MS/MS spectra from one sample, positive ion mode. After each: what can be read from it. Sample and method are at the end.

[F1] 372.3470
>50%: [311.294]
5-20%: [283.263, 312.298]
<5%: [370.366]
The ion is C22H46NO3+. Class: Fatty Acyls. A better scan would help confirm this. Confidence 0.98. RT = 9.2 min.
Fragment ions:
- 283.263 C18H35O2+
- 311.294 C20H39O2+

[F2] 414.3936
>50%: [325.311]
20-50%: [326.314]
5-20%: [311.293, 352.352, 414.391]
C25H52NO3+; most likely C25H52NO3 as [M]+. No structure assigned. Confidence 0.84. RT = 9.3 min.
Ranked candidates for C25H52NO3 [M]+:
- 0.11 CCCCCCCCCCCCCCCCCC(=O)OCCC[N+](C)(C)CCO (in silico)
- 0.89 not listed
Fragment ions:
- 311.293 C20H39O2+
- 325.311 C21H41O2+
- 414.391 C25H52NO3+ (precursor)

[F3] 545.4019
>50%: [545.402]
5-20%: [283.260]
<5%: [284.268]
C28H58NaO8+; most likely C28H58O8 as [M+Na]+. No structure assigned. This ion alone may not settle the call. Confidence 0.72. RT = 9.4 min.
Fragment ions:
- 283.260 C18H35O2+
- 545.402 C28H58NaO8+ (precursor)

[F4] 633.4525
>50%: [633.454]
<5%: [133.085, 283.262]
Tentative composition C32H66NaO10+. This ion alone may not settle the call. Confidence 0.71. RT = 9.5 min.
Fragment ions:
- 283.262 C18H35O2+
- 633.454 C32H66NaO10+ (precursor)

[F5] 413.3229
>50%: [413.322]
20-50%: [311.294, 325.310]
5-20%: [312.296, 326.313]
C22H46NaO5+; most likely C22H46O5 as [M+Na]+. No structure assigned. Class: Organooxygen compounds. This ion alone may not settle the call. Confidence 0.81. RT = 9.6 min.
Fragment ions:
- 311.294 C20H39O2+
- 325.310 C21H41O2+
- 413.322 C22H46NaO5+ (precursor)

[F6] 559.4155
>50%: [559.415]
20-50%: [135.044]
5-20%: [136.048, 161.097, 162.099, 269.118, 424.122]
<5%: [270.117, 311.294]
Tentative composition C29H60NaO8+. A better scan would help confirm this. Confidence 0.69. RT = 9.7 min.
Ranked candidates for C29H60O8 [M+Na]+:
- 0.22 CCCCCCCCCCCCCOCCOCCOCCOCCOCCOCCOCCOCC
- 0.12 CCCCCCCCCCCCCCCOCCOCCOCCOCCOCCOCCOCCO
- 0.04 CCCCCCCCCCCCOCC(C)OCC(C)OCC(C)OCCOCCOCCOCCO
- 0.03 CC(C)CCCC(C)CCCC(C)CCOCCOCCOCCOCCOCCOCCOCCO
- 0.59 not listed
Fragment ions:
- 135.044 C8H7O2+
- 161.097 C11H13O+
- 311.294 C20H39O2+
- 559.415 C29H60NaO8+ (precursor)

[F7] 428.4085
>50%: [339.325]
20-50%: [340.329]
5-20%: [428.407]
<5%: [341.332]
C26H54NO3+; most likely C26H54NO3 as [M]+. No structure assigned. Confidence 0.81. RT = 9.9 min.
Ranked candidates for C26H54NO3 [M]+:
- 0.17 CCCCCCCCCCCCCCCCCCCC(=O)OCC[N+](C)(C)CCO (in silico)
- 0.83 not listed
Fragment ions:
- 339.325 C22H43O2+
- 428.407 C26H54NO3+ (precursor)

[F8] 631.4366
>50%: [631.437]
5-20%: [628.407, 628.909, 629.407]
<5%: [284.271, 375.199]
The ion is C32H64NaO10+. This ion alone may not settle the call. RT = 9.9 min

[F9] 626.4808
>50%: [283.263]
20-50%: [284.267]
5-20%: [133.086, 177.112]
Likely CCCCCCCCCCCCCCCC(=O)OCCOCCOCCOCCOCCOCCOCCOCCO or a close isomer (C32H64O10, [M+NH4]+). Class: Fatty Acyls. Confidence 0.79. RT = 9.9 min.
Ranked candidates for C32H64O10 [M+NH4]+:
- 0.79 CCCCCCCCCCCCCCCC(=O)OCCOCCOCCOCCOCCOCCOCCOCCO
- 0.21 not listed
Fragment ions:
- 177.112 C8H17O4+
- 283.263 C18H35O2+

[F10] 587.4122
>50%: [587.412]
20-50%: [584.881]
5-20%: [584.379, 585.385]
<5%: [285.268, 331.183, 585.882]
The ion is C30H60NaO9+. This ion alone may not settle the call. RT = 9.9 min

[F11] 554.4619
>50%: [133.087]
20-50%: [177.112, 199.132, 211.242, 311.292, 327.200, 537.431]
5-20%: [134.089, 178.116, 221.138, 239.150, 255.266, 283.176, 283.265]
[M+NH4]+ of C29H60O8; a weak lead is CCCCCCCCCCCCCCCOCCOCCOCCOCCOCCOCCOCCO or something close to it. Class: Organooxygen compounds. Confidence 0.53. RT = 10.0 min.
Ranked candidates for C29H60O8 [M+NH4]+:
- 0.53 CCCCCCCCCCCCCCCOCCOCCOCCOCCOCCOCCOCCO
- 0.47 not listed
Fragment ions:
- 199.132 C11H19O3+
- 211.242 C15H31+
- 239.150 C10H23O6+
- 255.266 C17H35O+
- 283.176 C12H27O7+
- 283.265 C18H35O2+
- 327.200 C14H31O8+
- 537.431 C29H61O8+

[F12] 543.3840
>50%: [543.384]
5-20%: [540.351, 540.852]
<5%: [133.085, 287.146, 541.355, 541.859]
Tentative composition C28H56NaO8+. This ion alone may not settle the call. RT = 10.0 min

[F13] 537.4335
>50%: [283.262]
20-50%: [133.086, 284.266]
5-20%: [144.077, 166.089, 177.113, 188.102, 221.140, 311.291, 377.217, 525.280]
Tentative composition C29H61O8+. A better scan would help confirm this. Confidence 0.72. RT = 10.0 min.
Ranked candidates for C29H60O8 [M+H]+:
- 0.28 CCCCCCCCCCCCCCCOCCOCCOCCOCCOCCOCCOCCO
- 0.03 CCCCCCCCCCCCCOCC(C)OCC(C)OCCOCCOCCOCCOCCO
- 0.69 not listed
Fragment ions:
- 283.262 C18H35O2+

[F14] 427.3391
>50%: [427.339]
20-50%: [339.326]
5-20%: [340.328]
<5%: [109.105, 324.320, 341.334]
[M+Na]+ of C23H48O5; a weak lead is 2-[2-[2-(2-pentadecoxyethoxy)ethoxy]ethoxy]ethanol, CCCCCCCCCCCCCCCOCCOCCOCCOCCO or something close to it. Class: Organooxygen compounds. This ion alone may not settle the call. Confidence 0.64. RT = 10.0 min.
Fragment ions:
- 339.326 C22H43O2+
- 427.339 C23H48NaO5+ (precursor)

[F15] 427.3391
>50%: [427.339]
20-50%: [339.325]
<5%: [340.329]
[M+Na]+ of C23H48O5; a weak lead is 2-[2-[2-(2-pentadecoxyethoxy)ethoxy]ethoxy]ethanol, CCCCCCCCCCCCCCCOCCOCCOCCOCCO or something close to it. Class: Organooxygen compounds. This ion alone may not settle the call. Confidence 0.64. RT = 10.0 min.
Fragment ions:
- 339.325 C22H43O2+
- 427.339 C23H48NaO5+ (precursor)

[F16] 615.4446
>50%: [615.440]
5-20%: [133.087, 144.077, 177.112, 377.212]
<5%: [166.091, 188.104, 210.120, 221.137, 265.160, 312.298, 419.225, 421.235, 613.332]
[M+Na]+ of C32H64O9; a weak lead is CCCCCCCCCCCCCCCCCC(=O)OCCOCCOCCOCCOCCOCCOCCO or something close to it. Class: Fatty Acyls. This ion alone may not settle the call. Confidence 0.59. RT = 10.8 min.
Fragment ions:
- 265.160 C19H21O+
- 377.212 C16H34NaO8+
- 419.225 C18H36NaO9+
- 615.440 C32H64NaO9+ (precursor)

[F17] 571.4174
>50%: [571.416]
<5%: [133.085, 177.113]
[M+Na]+ of C30H60O8; a weak lead is CCCCCCCCCCCCCCCCCC(=O)OCCOCCOCCOCCOCCOCCO or something close to it. Class: Fatty Acyls. This ion alone may not settle the call. Confidence 0.54. RT = 10.8 min

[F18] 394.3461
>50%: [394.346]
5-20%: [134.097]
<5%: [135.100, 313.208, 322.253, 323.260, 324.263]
Likely DODPA, CC(C)(C)CC(C)(C)c1ccc(Nc2ccc(C(C)(C)CC(C)(C)C)cc2)cc1 (C28H43N, [M+H]+). Class: Benzene and substituted derivatives. Confidence 0.71. RT = 11.9 min.
Ranked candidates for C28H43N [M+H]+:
- 0.71 DODPA, CC(C)(C)CC(C)(C)c1ccc(Nc2ccc(C(C)(C)CC(C)(C)C)cc2)cc1
- 0.12 CCCCCC(C)(C)c1ccc(Nc2ccc(C(C)(C)CCCCC)cc2)cc1
- 0.04 CCC(C)(C)C(C)(C)c1ccc(Nc2ccc(C(C)(C)C(C)(C)CC)cc2)cc1
- 0.13 not listed
Fragment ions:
- 134.097 C9H12N+
- 322.253 C23H32N+ from *C(C)(C)c1ccc(Nc2ccc(C(C)(C)CC(C)(C)C)cc2)cc1
- 394.346 C28H44N+ (precursor)

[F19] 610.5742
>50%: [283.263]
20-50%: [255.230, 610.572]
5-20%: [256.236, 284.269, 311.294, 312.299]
Tentative composition C38H76NO4+. Confidence 0.82. RT = 13.2 min.
Ranked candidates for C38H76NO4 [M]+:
- 0.36 bis(2-hexadecanoyloxyethyl)-dimethylazanium, CCCCCCCCCCCCCCCC(=O)OCC[N+](C)(C)CCOC(=O)CCCCCCCCCCCCCCC
- 0.64 not listed
Fragment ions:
- 255.230 C16H31O2+
- 283.263 C18H35O2+
- 311.294 C20H39O2+
- 610.572 C38H76NO4+ (precursor)

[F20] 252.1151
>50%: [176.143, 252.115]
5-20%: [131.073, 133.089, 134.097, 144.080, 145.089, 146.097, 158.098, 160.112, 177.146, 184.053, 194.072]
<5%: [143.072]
Formula candidates: C14H19ClNO+, score 0.30. RT = 14.2 min

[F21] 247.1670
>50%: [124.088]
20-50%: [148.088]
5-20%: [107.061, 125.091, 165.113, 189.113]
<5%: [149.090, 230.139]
Tentative composition C12H19N6+. Confidence 0.74. RT = 14.2 min.
Fragment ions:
- 107.061 C6H7N2+
- 124.088 C6H10N3+
- 148.088 C8H10N3+
- 165.113 C8H13N4+
- 189.113 C10H13N4+

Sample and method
Species named by the depositors: Homo sapiens
MS platform: maXis
Material: child mattress dust
Health: asthma
Title: Mattress Dust
Repository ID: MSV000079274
